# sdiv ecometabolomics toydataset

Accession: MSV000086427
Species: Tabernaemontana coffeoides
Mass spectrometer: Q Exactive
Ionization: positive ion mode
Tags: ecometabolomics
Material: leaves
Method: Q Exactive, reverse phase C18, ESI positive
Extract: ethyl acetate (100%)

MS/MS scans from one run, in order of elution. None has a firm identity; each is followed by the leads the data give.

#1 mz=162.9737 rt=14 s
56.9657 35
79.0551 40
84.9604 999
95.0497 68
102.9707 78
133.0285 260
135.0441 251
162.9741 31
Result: Probably not a sample metabolite as such: calcium adduct ion, CaC3H7O3S+.

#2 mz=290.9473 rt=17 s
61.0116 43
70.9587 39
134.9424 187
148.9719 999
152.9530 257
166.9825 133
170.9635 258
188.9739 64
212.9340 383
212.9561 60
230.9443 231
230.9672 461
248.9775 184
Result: Likely inorganic or metal-containing ion.

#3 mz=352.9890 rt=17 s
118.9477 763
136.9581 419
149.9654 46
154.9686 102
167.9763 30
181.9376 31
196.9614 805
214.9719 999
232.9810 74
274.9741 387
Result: Likely inorganic or metal-containing ion.
